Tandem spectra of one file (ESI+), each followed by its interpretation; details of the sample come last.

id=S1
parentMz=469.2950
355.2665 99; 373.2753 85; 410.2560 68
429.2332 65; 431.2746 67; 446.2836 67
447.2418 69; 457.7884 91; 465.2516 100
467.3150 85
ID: No annotation. Observed at 5.1 min.

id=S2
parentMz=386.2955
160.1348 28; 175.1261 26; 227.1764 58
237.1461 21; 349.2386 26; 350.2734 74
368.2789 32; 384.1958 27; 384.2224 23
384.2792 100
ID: Mass differences fit 2 H2O to 350.2734. Observed at 4.4 min.

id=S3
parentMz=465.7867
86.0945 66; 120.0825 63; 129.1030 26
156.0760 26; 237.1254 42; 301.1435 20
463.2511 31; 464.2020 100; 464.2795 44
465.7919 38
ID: Fragments with one fitting formula: 156.0760 C6H10N3O2+. Observed at 3.3 min.

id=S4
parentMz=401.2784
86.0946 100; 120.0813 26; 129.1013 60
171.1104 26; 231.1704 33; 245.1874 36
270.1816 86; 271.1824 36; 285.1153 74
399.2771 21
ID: Ion formula C19H37N4O5+; adduct and structure open. This scan alone may not settle the call. Observed at 3.0 min.

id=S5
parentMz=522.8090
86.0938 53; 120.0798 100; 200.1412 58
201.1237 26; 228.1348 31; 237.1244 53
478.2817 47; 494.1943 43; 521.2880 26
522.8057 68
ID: Fragments with one fitting formula: 120.0798 C8H10N+. Possible markers: 120.0798 (phenylalanine immonium). Observed at 3.3 min.

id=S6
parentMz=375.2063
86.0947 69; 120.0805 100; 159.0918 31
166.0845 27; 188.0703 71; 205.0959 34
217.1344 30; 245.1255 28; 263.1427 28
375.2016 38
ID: Fragments with one fitting formula: 159.0918 C10H11N2+, 120.0805 C8H10N+. Possible markers: 159.0918 (tryptophan immonium), 120.0805 (phenylalanine immonium). Observed at 3.1 min.

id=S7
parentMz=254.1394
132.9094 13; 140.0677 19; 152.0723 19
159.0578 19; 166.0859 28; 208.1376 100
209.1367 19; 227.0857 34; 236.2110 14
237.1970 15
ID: Best ion formula, uncertain: C13H20NO4+. Much of the strong signal is not assigned to this ion. Observed at 4.6 min.

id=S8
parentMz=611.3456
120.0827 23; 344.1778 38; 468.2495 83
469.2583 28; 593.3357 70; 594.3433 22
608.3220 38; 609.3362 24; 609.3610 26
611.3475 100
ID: Formula candidates: C33H47N4O7+ (score 0.15, explains 65%). Observed at 3.9 min.

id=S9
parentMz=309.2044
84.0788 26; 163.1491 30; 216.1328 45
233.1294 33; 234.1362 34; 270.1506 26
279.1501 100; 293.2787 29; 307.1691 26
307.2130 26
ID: Not annotated. Observed at 5.2 min.

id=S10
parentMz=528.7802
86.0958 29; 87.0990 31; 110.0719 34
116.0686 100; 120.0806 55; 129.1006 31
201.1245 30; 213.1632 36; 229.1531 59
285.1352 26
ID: Fragments with one fitting formula: 120.0806 C8H10N+, 86.0958 C5H12N+. Possible markers: 120.0806 (phenylalanine immonium), 86.0958 (leucine or isoleucine immonium). Observed at 3.8 min.

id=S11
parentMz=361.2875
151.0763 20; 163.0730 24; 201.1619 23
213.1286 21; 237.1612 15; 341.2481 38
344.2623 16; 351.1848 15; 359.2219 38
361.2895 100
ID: Unassigned. Observed at 5.1 min.

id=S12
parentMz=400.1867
86.0957 67 (C5H12N+); 120.0798 100 (C8H10N+); 132.1022 39 (C6H14NO2+)
159.0913 32 (C10H11N2+); 207.1130 75 (C11H15N2O2+ (C10H11NO3 lost)); 220.1328 47 (C13H18NO2+ (C8H8N2O3 lost))
235.1051 81; 236.1295 37 (C16H16N2+•); 398.2318 35
400.1822 40 (precursor)
ID: Best ion formula, uncertain: C21H26N3O5+. Observed at 3.1 min.
Possible structures for C21H25N3O5 [M+H]+ (probability): 21% Ser-Phe-Phe, NC(CO)C(=O)NC(Cc1ccccc1)C(=O)NC(Cc1ccccc1)C(=O)O; 9% Ala-Tyr-Phe, CC(N)C(=O)NC(Cc1ccc(O)cc1)C(=O)NC(Cc1ccccc1)C(=O)O; 6% Phe-Ser-Phe, NC(Cc1ccccc1)C(=O)NC(CO)C(=O)NC(Cc1ccccc1)C(=O)O; 5% NCC(O)C(=O)NC(Cc1ccccc1)C(=O)NC(Cc1ccccc1)C(=O)O; 59% not listed

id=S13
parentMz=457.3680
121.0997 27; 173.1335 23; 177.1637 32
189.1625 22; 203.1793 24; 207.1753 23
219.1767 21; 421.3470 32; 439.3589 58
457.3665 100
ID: Ion formula C30H49O3+; adduct and structure open. Observed at 6.0 min.

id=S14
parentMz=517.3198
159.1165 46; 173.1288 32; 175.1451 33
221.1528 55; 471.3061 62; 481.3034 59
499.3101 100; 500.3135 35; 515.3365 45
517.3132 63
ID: Ion formula C30H45O7+; adduct and structure open. This scan alone may not settle the call. Observed at 5.0 min.

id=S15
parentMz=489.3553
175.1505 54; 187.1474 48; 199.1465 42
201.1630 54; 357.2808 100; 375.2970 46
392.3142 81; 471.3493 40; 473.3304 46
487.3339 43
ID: Best ion formula, uncertain: C30H49O5+. This scan alone may not settle the call. Observed at 5.6 min.

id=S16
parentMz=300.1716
84.0402 7; 130.0644 100 (C9H8N+ (C8H14N2O2 lost)); 140.1449 11
171.0827 6; 193.0484 8; 245.1612 7
286.0426 6; 288.1490 6; 298.1841 8
300.1709 25 (precursor)
ID: Ion C17H22N3O2+, likely [M+H]+ of C17H21N3O2; structure open. Observed at 3.5 min.

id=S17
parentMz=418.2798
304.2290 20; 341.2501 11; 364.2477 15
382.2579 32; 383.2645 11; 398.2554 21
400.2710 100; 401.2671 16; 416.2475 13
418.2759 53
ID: Formula candidates: C21H40NO7+ (score 0.79, explains 35%). Top candidate: [M+H]+ of C21H39NO7. Assuming C21H40NO7+: fragments: 400.2710 C21H38NO6+, 382.2579 C21H36NO5+, 364.2477 C21H34NO4+. Mass differences fit 2 H2O to 382.2579, 3 H2O to 364.2477. Observed at 4.5 min.

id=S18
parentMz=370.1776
110.0706 15 (C5H8N3+); 120.0798 100 (C8H10N+); 143.0877 12
165.1235 12 (C6H17N2O3+); 166.0869 39 (C9H12NO2+); 175.1181 12
177.1057 53; 205.0976 48 (C11H13N2O2+ (C9H11NO2 lost)); 206.1072 19
368.2419 26
ID: Best ion formula, uncertain: C20H24N3O4+. Observed at 3.1 min.

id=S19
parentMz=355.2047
139.0375 6; 173.0933 6; 211.0871 18 (C13H11N2O+ (C8H16O2 lost))
239.0775 9; 239.1188 81 (C15H15N2O+ (C6H12O2 lost)); 240.1190 8
297.1625 7; 340.1827 15; 353.2504 21
355.2030 100 (precursor)
ID: Best ion formula, uncertain: C21H27N2O3+. This scan alone may not settle the call. Observed at 3.6 min.

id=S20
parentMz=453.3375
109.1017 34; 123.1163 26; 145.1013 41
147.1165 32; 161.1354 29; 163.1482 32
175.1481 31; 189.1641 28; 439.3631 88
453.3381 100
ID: Ion formula C30H45O3+; adduct and structure open. Observed at 6.2 min.

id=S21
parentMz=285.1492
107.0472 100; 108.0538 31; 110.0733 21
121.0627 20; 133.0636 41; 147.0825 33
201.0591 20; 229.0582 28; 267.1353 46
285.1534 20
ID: Best ion formula, uncertain: C18H21O3+. Much of the strong signal is not assigned to this ion. Observed at 3.8 min.

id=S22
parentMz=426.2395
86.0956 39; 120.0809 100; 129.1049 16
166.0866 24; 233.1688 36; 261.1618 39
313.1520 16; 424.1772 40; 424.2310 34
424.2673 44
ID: Ion C24H32N3O4+, likely [M+H]+ of C24H31N3O4; structure open. Observed at 3.6 min.

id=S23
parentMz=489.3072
86.0951 81; 120.0805 27 (C8H10N+); 183.1508 23
229.1568 28 (C14H19N3+•); 233.1660 100; 261.1634 67 (C20H21+)
263.1430 20 (C19H19O+); 374.2433 46 (C21H32N3O3+ (C5H9NO2 lost)); 487.3534 20
489.3059 51 (precursor)
ID: Best ion formula, uncertain: C26H41N4O5+. Observed at 3.6 min.

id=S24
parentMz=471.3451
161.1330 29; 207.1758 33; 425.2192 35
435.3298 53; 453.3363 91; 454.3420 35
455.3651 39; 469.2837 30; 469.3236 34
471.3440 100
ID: Best ion formula, uncertain: C30H47O4+. This scan alone may not settle the call. Observed at 5.9 min.

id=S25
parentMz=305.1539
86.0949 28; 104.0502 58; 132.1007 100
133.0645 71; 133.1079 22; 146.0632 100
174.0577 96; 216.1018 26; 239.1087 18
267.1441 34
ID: Best ion formula, uncertain: C13H25N2O4S+. Observed at 3.1 min.

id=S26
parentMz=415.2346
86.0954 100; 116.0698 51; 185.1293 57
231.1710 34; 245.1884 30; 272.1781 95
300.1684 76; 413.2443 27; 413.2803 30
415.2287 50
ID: Best ion formula, uncertain: C22H31N4O4+. Observed at 2.9 min.

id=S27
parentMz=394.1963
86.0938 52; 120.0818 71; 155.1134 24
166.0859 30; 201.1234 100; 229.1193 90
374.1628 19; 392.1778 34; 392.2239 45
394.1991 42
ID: Best ion formula, uncertain: C19H28N3O6+. This scan alone may not settle the call. Observed at 3.0 min.

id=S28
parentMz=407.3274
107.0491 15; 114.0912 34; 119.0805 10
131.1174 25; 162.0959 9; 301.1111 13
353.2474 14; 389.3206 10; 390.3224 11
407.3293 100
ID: Formula candidates: C24H43N2O3+ (score 0.86, explains 46%). Top candidate: [M+H]+ of C24H42N2O3. Assuming C24H43N2O3+: main product ions: 131.1174 C6H15N2O+, 119.0805 C4H11N2O2+, 114.0912 C6H12NO+, 107.0491 C7H7O+. Observed at 6.1 min.

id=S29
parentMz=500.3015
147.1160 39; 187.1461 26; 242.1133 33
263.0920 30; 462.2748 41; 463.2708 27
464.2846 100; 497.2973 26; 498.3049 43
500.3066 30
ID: Best ion formula, uncertain: C29H42NO6+. This scan alone may not settle the call. Much of the strong signal is not assigned to this ion. Observed at 4.6 min.

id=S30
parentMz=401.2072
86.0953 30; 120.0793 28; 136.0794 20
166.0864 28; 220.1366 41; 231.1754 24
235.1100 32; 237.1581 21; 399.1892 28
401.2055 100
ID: Best ion formula, uncertain: C22H29N2O5+. This scan alone may not settle the call. Observed at 3.1 min.

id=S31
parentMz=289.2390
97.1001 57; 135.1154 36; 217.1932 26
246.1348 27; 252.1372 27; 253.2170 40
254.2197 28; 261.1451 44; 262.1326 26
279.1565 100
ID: Ion formula C16H33O4+; adduct and structure open. This scan alone may not settle the call. Much of the strong signal is not assigned to this ion. Observed at 5.1 min.

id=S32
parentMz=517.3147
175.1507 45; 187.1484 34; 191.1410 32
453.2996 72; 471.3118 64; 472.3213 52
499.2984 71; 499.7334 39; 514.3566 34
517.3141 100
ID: Best ion formula, uncertain: C30H45O7+. This scan alone may not settle the call. Observed at 5.7 min.

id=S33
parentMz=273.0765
107.0478 6; 123.0433 38 (C7H7O2+ (C8H6O3 lost)); 151.0387 11 (C8H7O3+ (C7H6O2 lost))
153.0185 7 (C7H5O4+ (C8H8O lost)); 179.0339 27 (C9H7O4+ (C6H6O lost)); 225.0551 5 (C14H9O3+ (CH4O2 lost))
227.0720 8; 245.0824 3; 255.0662 14 (C15H11O4+ (H2O lost))
273.0764 100 (precursor)
ID: [M+H]+ of C15H12O5; best candidate, uncertain: BIDD:ER0071, O=C1c2c(O)cc(O)cc2OCC1c1ccc(O)cc1. Likely class: Isoflavonoids. Observed at 4.2 min.
Possible structures for C15H12O5 [M+H]+ (probability): 52% BIDD:ER0071, O=C1c2c(O)cc(O)cc2OCC1c1ccc(O)cc1; 18% 6-Hydroxydihydrodaidzein, O=C1c2cc(O)c(O)cc2OCC1c1ccc(O)cc1; 5% 8-Hydroxydihydrodaidzein, O=C1c2ccc(O)c(O)c2OCC1c1ccc(O)cc1; 4% 7,8-dihydroxy-3-(4-hydroxyphenyl)-3,4-dihydrochromen-2-one, O=C1Oc2c(ccc(O)c2O)CC1c1ccc(O)cc1; 21% not listed

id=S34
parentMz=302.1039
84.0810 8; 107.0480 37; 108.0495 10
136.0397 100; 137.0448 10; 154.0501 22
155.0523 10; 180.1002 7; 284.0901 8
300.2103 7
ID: Fragments with one fitting formula: 154.0501 C7H8NO3+, 84.0810 C5H10N+. Observed at 3.3 min.

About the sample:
Sample origin: Mus musculus
MS platform: maXis
Preparation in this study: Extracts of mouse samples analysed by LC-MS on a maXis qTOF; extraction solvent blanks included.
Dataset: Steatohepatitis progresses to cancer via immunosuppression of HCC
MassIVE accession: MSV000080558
